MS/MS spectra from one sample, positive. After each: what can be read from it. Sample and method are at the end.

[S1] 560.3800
{"ms2": [[227.128, 999, "C12H19O4+"], [125.096, 724], [281.210, 638, "C17H29O3+"], [245.138, 620, "C12H21O5+"], [97.101, 489, "C7H13+"], [189.112, 436, "C9H17O4+"], [81.070, 360, "C6H9+"], [95.086, 351, "C7H11+"], [109.101, 341, "C8H13+"], [263.200, 329, "C17H27O2+"]]}
Result: Ion formula probably C29H54NO9+. This scan alone may not settle the call. Eluted at 4.1 min.

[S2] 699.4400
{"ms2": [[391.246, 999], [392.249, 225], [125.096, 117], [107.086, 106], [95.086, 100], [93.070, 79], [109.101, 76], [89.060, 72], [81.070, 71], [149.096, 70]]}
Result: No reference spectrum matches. Ranked ion formulas (unconfirmed): C41H64O7P+ (100% of fragment height). Small ions: 109.101 C8H13+, 107.086 C8H11+, 95.086 C7H11+, 93.070 C7H9+, 89.060 C4H9O2+, 81.070 C6H9+. Eluted at 4.1 min.

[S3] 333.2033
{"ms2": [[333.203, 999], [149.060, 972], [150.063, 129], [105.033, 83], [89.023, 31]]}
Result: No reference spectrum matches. Ranked ion formulas (unconfirmed): C18H30NaO4+ (83% of fragment height); C15H29N2O6+ (97% of fragment height). Eluted at 4.1 min.

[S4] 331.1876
{"ms2": [[149.060, 999, "C9H9O2+"], [331.188, 848, "C18H28NaO4+ precursor"], [105.033, 73, "C7H5O+"], [57.070, 45, "C4H9+"], [277.216, 44], [95.085, 40], [295.226, 39], [249.221, 38], [81.070, 35], [155.107, 34]]}
Result: Ion formula probably C18H28NaO4+. This scan alone may not settle the call. Eluted at 4.1 min.
Structure candidates for C18H28O4 [M+Na]+, most likely first: 0.36 2-(2-heptoxyethoxy)ethyl benzoate, CCCCCCCOCCOCCOC(=O)c1ccccc1; 0.64 none of these

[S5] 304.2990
{"ms2": [[304.299, 999, "C21H38N+ precursor"], [91.054, 531, "C7H7+"], [212.237, 263, "C14H30N+ loss of C7H8"], [58.066, 180, "C3H8N+"], [95.086, 68, "C7H11+"], [81.070, 54, "C6H9+"], [109.101, 41, "C8H13+"], [213.241, 38], [123.080, 36], [92.058, 35]]}
Result: [M]+ of C21H38N; probably Benzododecinium, CCCCCCCCCCCC[N+](C)(C)Cc1ccccc1 or a near isomer. This scan alone may not settle the call. Eluted at 4.1 min.
Structure candidates for C21H38N [M]+, most likely first: 0.73 Benzododecinium, CCCCCCCCCCCC[N+](C)(C)Cc1ccccc1; 0.27 none of these

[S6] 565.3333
{"ms2": [[565.333, 999, "C29H50NaO9+ precursor"], [227.128, 284, "C12H19O4+"], [125.096, 198], [95.086, 198, "C7H11+"], [81.070, 168, "C6H9+"], [109.101, 160, "C8H13+"], [245.138, 151, "C12H21O5+"], [97.101, 124, "C7H13+"], [107.086, 122, "C8H11+"], [93.070, 118, "C7H9+"]]}
Result: Ion formula probably C29H50NaO9+. This ion alone may not settle the call. Eluted at 4.1 min.

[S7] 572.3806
{"ms2": [[125.096, 999], [227.128, 856, "C12H19O4+"], [109.101, 743, "C8H13+"], [97.101, 590, "C7H13+"], [151.112, 589, "C10H15O+"], [81.070, 579, "C6H9+"], [107.086, 563, "C8H11+"], [95.086, 541, "C7H11+"], [189.112, 518, "C9H17O4+"], [59.050, 510, "C3H7O+"]]}
Result: Ion formula probably C30H54NO9+. This ion alone may not settle the call. Eluted at 4.1 min.

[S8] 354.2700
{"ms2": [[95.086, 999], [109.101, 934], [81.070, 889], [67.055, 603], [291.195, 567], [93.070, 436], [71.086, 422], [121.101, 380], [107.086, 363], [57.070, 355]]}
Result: Ion formula probably C21H37O4+. What was isolated is the M+1 isotope of that ion. Eluted at 4.1 min.

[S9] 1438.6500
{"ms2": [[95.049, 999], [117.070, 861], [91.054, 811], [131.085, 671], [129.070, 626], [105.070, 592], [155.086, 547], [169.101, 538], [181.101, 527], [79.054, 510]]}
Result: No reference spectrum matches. No formula scored well. Small ions: 169.101 C13H13+, 155.086 C12H11+, 131.085 C10H11+, 129.070 C10H9+, 117.070 C9H9+, 105.070 C8H9+, 91.054 C7H7+, 79.054 C6H7+. Possible markers: 91.054 (benzyl or tropylium). Eluted at 4.1 min.

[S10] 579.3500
{"ms2": [[579.352, 999, "C30H52NaO9+ precursor"], [227.128, 490, "C12H19O4+"], [125.096, 440], [95.086, 311, "C7H11+"], [245.138, 267, "C12H21O5+"], [97.101, 265, "C7H13+"], [107.086, 252, "C8H11+"], [81.070, 243, "C6H9+"], [109.101, 220, "C8H13+"], [189.113, 206, "C9H17O4+"]]}
Result: Ion formula probably C30H52NaO9+. This ion alone may not settle the call. Eluted at 4.1 min.

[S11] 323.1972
{"ms2": [[137.000, 999, "C3H6O4P+"], [211.073, 235, "C7H16O5P+"], [155.010, 148, "C3H8O5P+"], [267.135, 77, "C11H24O5P+ loss of C4H8"], [193.062, 44, "C7H14O4P+"], [138.003, 32]]}
Result: [M+H]+ of C15H31O5P, probably butyl 3-dibutoxyphosphorylpropanoate, CCCCOC(=O)CCP(=O)(OCCCC)OCCCC. Class: Organic phosphonic acids and derivatives. Eluted at 4.1 min.
Structure candidates for C15H31O5P [M+H]+, most likely first: 0.73 butyl 3-dibutoxyphosphorylpropanoate, CCCCOC(=O)CCP(=O)(OCCCC)OCCCC; 0.27 none of these

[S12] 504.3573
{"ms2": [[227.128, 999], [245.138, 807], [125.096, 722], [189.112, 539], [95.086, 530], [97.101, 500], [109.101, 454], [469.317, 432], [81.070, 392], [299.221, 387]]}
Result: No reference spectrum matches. No formula scored well. Small ions: 109.101 C8H13+, 97.101 C7H13+, 95.086 C7H11+, 81.070 C6H9+. Eluted at 4.1 min.

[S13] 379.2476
{"ms2": [[379.246, 999, "C22H35O5+ precursor"], [99.080, 164, "C6H11O+"], [71.086, 159, "C5H11+"], [95.086, 148, "C7H11+"], [109.101, 114, "C8H13+"], [81.070, 109, "C6H9+"], [93.070, 108, "C7H9+"], [121.101, 100], [107.085, 100, "C8H11+"], [183.102, 89, "C10H15O3+"]]}
Result: Ion formula probably C22H35O5+. This scan alone may not settle the call. Eluted at 4.1 min.

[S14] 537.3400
{"ms2": [[537.343, 999, "C30H49O8+ precursor"], [125.096, 842], [107.086, 576, "C8H11+"], [81.070, 575, "C6H9+"], [95.085, 574, "C7H11+"], [109.101, 492, "C8H13+"], [97.101, 437, "C7H13+"], [227.127, 394, "C12H19O4+"], [71.086, 378, "C5H11+"], [275.200, 367, "C18H27O2+"]]}
Result: Ion formula probably C30H49O8+. This scan alone may not settle the call. Eluted at 4.1 min.

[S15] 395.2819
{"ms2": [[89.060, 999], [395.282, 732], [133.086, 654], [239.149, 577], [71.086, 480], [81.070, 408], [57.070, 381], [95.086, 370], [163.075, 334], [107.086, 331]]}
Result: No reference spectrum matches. No formula scored well. Small ions: 107.086 C8H11+, 95.086 C7H11+, 89.060 C4H9O2+, 81.070 C6H9+, 71.086 C5H11+, 57.070 C4H9+. Possible markers: 89.060 (polyethylene glycol unit). Eluted at 4.1 min.

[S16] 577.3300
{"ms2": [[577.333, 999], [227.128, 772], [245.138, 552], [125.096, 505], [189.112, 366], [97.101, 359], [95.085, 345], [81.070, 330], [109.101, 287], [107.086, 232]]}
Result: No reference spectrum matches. Ranked ion formulas (unconfirmed): C32H50O7P+ (100% of fragment height). Small ions: 109.101 C8H13+, 107.086 C8H11+, 97.101 C7H13+, 95.085 C7H11+, 81.070 C6H9+. Eluted at 4.1 min.

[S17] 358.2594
{"ms2": [[81.070, 999, "C6H9+"], [97.101, 813, "C7H13+"], [95.086, 767, "C7H11+"], [67.055, 704, "C5H7+"], [125.096, 667], [109.101, 646, "C8H13+"], [93.070, 626, "C7H9+"], [83.086, 616, "C6H11+"], [277.216, 599, "C18H29O2+ loss of CH7NO3"], [69.070, 550, "C5H9+"]]}
Result: Ion formula probably C19H36NO5+. Eluted at 4.2 min.

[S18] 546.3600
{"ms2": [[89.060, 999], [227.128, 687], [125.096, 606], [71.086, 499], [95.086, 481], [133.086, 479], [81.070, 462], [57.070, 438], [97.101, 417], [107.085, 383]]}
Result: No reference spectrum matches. No formula scored well. Small ions: 107.085 C8H11+, 97.101 C7H13+, 95.086 C7H11+, 89.060 C4H9O2+, 81.070 C6H9+, 71.086 C5H11+, 57.070 C4H9+. Possible markers: 89.060 (polyethylene glycol unit). Eluted at 4.2 min.

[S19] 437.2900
{"ms2": [[437.291, 999, "C25H41O6+ precursor"], [95.086, 142, "C7H11+"], [81.070, 121, "C6H9+"], [109.101, 104, "C8H13+"], [93.070, 99, "C7H9+"], [71.086, 97, "C5H11+"], [99.081, 85, "C6H11O+"], [121.101, 84], [107.086, 76, "C8H11+"], [149.060, 73, "C9H9O2+"]]}
Result: Ion formula probably C25H41O6+. Eluted at 4.2 min.

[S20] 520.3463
{"ms2": [[227.128, 999, "C12H19O4+"], [125.096, 961], [245.138, 890, "C12H21O5+"], [189.112, 768, "C9H17O4+"], [97.101, 590, "C7H13+"], [99.080, 579, "C6H11O+"], [315.216, 491, "C17H31O5+"], [71.086, 452, "C5H11+"], [485.310, 416, "C26H45O8+ loss of H2O + NH3"], [171.102, 247, "C9H15O3+"]]}
Result: Likely formula C26H46O9 ([M+NH4]+, ion C26H50NO9+). Eluted at 4.2 min.

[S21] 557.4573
{"ms2": [[81.070, 999, "C6H9+"], [95.086, 962, "C7H11+"], [557.457, 895, "C36H61O4+ precursor"], [93.070, 855, "C7H9+"], [125.096, 836], [109.101, 786, "C8H13+"], [119.086, 688, "C9H11+"], [89.060, 664], [67.055, 618, "C5H7+"], [107.086, 614, "C8H11+"]]}
Result: Composition C36H61O4+; not identified further. This scan alone may not settle the call. Eluted at 4.2 min.

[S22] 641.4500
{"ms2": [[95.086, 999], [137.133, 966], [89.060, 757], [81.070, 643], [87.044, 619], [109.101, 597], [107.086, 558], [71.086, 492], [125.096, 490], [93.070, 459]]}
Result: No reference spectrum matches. Ranked ion formulas (unconfirmed): C32H65O12+ (100% of fragment height). Small ions: 137.133 C10H17+, 109.101 C8H13+, 107.086 C8H11+, 95.086 C7H11+, 93.070 C7H9+, 89.060 C4H9O2+, 87.044 C4H7O2+, 81.070 C6H9+, 71.086 C5H11+. Possible markers: 89.060 (polyethylene glycol unit). Eluted at 4.2 min.

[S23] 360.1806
{"ms2": [[163.075, 999, "C10H11O2+"], [105.033, 458, "C7H5O+"], [164.079, 110], [106.037, 34]]}
Result: [M+NH4]+ of C20H22O5; best candidate, uncertain: Di(propylene glycol) dibenzoate, CC(COCC(C)OC(=O)c1ccccc1)OC(=O)c1ccccc1. Class: Benzene and substituted derivatives. Eluted at 4.2 min.
Structure candidates for C20H22O5 [M+NH4]+, most likely first: 0.63 Di(propylene glycol) dibenzoate, CC(COCC(C)OC(=O)c1ccccc1)OC(=O)c1ccccc1; 0.14 2-(2-benzoyloxypropoxy)propyl benzoate, CC(COC(=O)c1ccccc1)OCC(C)OC(=O)c1ccccc1; 0.06 2-(1-benzoyloxypropan-2-yloxy)propyl benzoate, CC(COC(=O)c1ccccc1)OC(C)COC(=O)c1ccccc1; 0.04 3-(3-benzoyloxypropoxy)propyl benzoate, O=C(OCCCOCCCOC(=O)c1ccccc1)c1ccccc1; 0.13 none of these

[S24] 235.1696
{"ms2": [[235.169, 999, "C15H23O2+ precursor"], [179.107, 237, "C11H15O2+ loss of C4H8"], [57.070, 168, "C4H9+"], [180.110, 28], [217.195, 19], [81.070, 18, "C6H9+"], [123.044, 18, "C7H7O2+"], [95.086, 17, "C7H11+"], [71.086, 16, "C5H11+"], [105.033, 15, "C7H5O+ benzoyl"]]}
Result: [M+H]+ of C15H22O2, probably 3,5-Ditert-butyl-4-hydroxybenzaldehyde, CC(C)(C)c1cc(C=O)cc(C(C)(C)C)c1O. Eluted at 4.2 min.
Structure candidates for C15H22O2 [M+H]+, most likely first: 0.84 3,5-Ditert-butyl-4-hydroxybenzaldehyde, CC(C)(C)c1cc(C=O)cc(C(C)(C)C)c1O; 0.06 3,5-Di-tert-butylsalicylaldehyde, CC(C)(C)c1cc(C=O)c(O)c(C(C)(C)C)c1; 0.10 none of these

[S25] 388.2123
{"ms2": [[81.070, 999, "C6H9+"], [353.269, 915], [95.086, 911, "C7H11+"], [109.101, 654, "C8H13+"], [279.231, 618], [67.055, 605, "C5H7+"], [107.085, 443, "C8H11+"], [135.117, 415, "C10H15+"], [93.070, 407, "C7H9+"], [261.221, 406]]}
Result: Ion formula probably C22H30NO5+. This scan alone may not settle the call. Eluted at 4.2 min.

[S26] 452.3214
{"ms2": [[89.060, 999, "C4H9O2+"], [163.133, 962, "C8H19O3+"], [155.070, 936, "C8H11O3+"], [145.122, 736, "C8H17O2+"], [317.195, 443], [217.107, 312, "C10H17O5+"], [107.070, 224, "C4H11O3+"], [255.159, 217], [157.086, 183, "C8H13O3+"], [111.044, 155, "C6H7O2+"]]}
Result: [M+NH4]+ of C22H42O8, probably Bis[2-(2-butoxyethoxy)ethyl] hexandioate, CCCCOCCOCCOC(=O)CCCCC(=O)OCCOCCOCCCC. Eluted at 4.2 min.
Structure candidates for C22H42O8 [M+NH4]+, most likely first: 0.70 Bis[2-(2-butoxyethoxy)ethyl] hexandioate, CCCCOCCOCCOC(=O)CCCCC(=O)OCCOCCOCCCC; 0.03 bis[2-(2-butoxyethoxy)ethyl] 2-propylpropanedioate, CCCCOCCOCCOC(=O)C(CCC)C(=O)OCCOCCOCCCC; 0.27 none of these

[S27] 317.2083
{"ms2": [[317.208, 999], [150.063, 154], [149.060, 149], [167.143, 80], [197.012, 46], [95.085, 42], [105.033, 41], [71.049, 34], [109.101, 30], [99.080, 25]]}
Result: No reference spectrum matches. No formula scored well. Small ions: 109.101 C8H13+, 95.085 C7H11+, 71.049 C4H7O+. Eluted at 4.3 min.

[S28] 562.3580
{"ms2": [[95.086, 999, "C7H11+"], [81.070, 997, "C6H9+"], [89.060, 996, "C4H9O2+"], [67.055, 624, "C5H7+"], [109.101, 614, "C8H13+"], [83.086, 519, "C6H11+"], [133.086, 504, "C6H13O3+"], [71.086, 497, "C5H11+"], [57.070, 496, "C4H9+"], [69.070, 470, "C5H9+"]]}
Result: Ion formula probably C28H52NO10+. Eluted at 4.3 min.

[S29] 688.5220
{"ms2": [[89.060, 999, "C4H9O2+"], [133.086, 603, "C6H13O3+"], [57.070, 439, "C4H9+"], [71.086, 363, "C5H11+"], [85.101, 294, "C6H13+"], [177.112, 175, "C8H17O4+"], [87.044, 112, "C4H7O2+"], [117.091, 94, "C6H13O2+"], [73.065, 85, "C4H9O+"], [99.117, 58, "C7H15+"]]}
Result: [M+NH4]+ of C34H70O12; a weak lead is CCCCCCCCCCCCOCCOCCOCCOCCOCCOCCOCCOCCOCCOCCOCCO or something close to it. Class: Organooxygen compounds. Eluted at 4.4 min.
Structure candidates for C34H70O12 [M+NH4]+, most likely first: 0.57 CCCCCCCCCCCCOCCOCCOCCOCCOCCOCCOCCOCCOCCOCCOCCO; 0.43 none of these

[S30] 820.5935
{"ms2": [[89.060, 999, "C4H9O2+"], [133.086, 557, "C6H13O3+"], [57.070, 403, "C4H9+"], [71.086, 331, "C5H11+"], [85.101, 249, "C6H13+"], [87.044, 158, "C4H7O2+"], [177.112, 156, "C8H17O4+"], [117.091, 121, "C6H13O2+"], [73.065, 94, "C4H9O+"], [447.347, 73, "C28H47O4+"]]}
Result: Likely formula C40H82O15 ([M+NH4]+, ion C40H86NO15+). Eluted at 4.4 min.
Structure candidates for C40H82O15 [M+NH4]+, most likely first: 0.42 CCCCCCCCCCCCOCCOCCOCCOCCOCCOCCOCCOCCOCCOCCOCCOCCOCCOCCO; 0.58 none of these

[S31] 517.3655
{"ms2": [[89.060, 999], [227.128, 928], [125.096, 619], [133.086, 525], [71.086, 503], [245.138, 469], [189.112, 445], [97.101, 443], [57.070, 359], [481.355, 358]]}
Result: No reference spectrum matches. Ranked ion formulas (unconfirmed): C28H54O6P+ (100% of fragment height). Small ions: 97.101 C7H13+, 89.060 C4H9O2+, 71.086 C5H11+, 57.070 C4H9+. Possible markers: 89.060 (polyethylene glycol unit). Eluted at 4.4 min.

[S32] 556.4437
{"ms2": [[89.060, 999, "C4H9O2+"], [133.086, 605, "C6H13O3+"], [57.070, 440, "C4H9+"], [71.086, 371, "C5H11+"], [85.101, 303, "C6H13+"], [177.112, 188, "C8H17O4+"], [97.101, 79, "C7H13+"], [99.117, 64, "C7H15+"], [117.091, 57, "C6H13O2+"], [73.065, 55, "C4H9O+"]]}
Result: [M+NH4]+ of C28H58O9; probably Octaethylene glycol monododecyl ether, CCCCCCCCCCCCOCCOCCOCCOCCOCCOCCOCCOCCO or a near isomer. Class: Organooxygen compounds. Eluted at 4.4 min.
Structure candidates for C28H58O9 [M+NH4]+, most likely first: 0.73 Octaethylene glycol monododecyl ether, CCCCCCCCCCCCOCCOCCOCCOCCOCCOCCOCCOCCO; 0.27 none of these

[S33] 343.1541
{"ms2": [[163.075, 999, "C10H11O2+"], [105.033, 659, "C7H5O+"], [164.079, 103], [106.037, 46]]}
Result: [M+H]+ of C20H22O5; best candidate, uncertain: Di(propylene glycol) dibenzoate, CC(COCC(C)OC(=O)c1ccccc1)OC(=O)c1ccccc1. Class: Benzene and substituted derivatives. Eluted at 4.4 min.
Structure candidates for C20H22O5 [M+H]+, most likely first: 0.61 Di(propylene glycol) dibenzoate, CC(COCC(C)OC(=O)c1ccccc1)OC(=O)c1ccccc1; 0.11 2-(2-benzoyloxypropoxy)propyl benzoate, CC(COC(=O)c1ccccc1)OCC(C)OC(=O)c1ccccc1; 0.10 3-(3-benzoyloxypropoxy)propyl benzoate, O=C(OCCCOCCCOC(=O)c1ccccc1)c1ccccc1; 0.09 2-(1-benzoyloxypropan-2-yloxy)propyl benzoate, CC(COC(=O)c1ccccc1)OC(C)COC(=O)c1ccccc1; 0.09 none of these

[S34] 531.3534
{"ms2": [[227.128, 999, "C12H19O4+"], [125.096, 996], [97.101, 760, "C7H13+"], [189.112, 719, "C9H17O4+"], [245.138, 661, "C12H21O5+"], [57.070, 567, "C4H9+"], [89.060, 434, "C4H9O2+"], [81.070, 428, "C6H9+"], [95.086, 398, "C7H11+"], [83.086, 355, "C6H11+"]]}
Result: Ion formula probably C28H51O9+. Eluted at 4.4 min.

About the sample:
Species: Homo sapiens
Mass spectrometer: Q Exactive
Run details: time: day 1; method: C18 reverse phase, positive ESI, Q Exactive; material: arm skin swab; extract: ethanol-water (9:1)
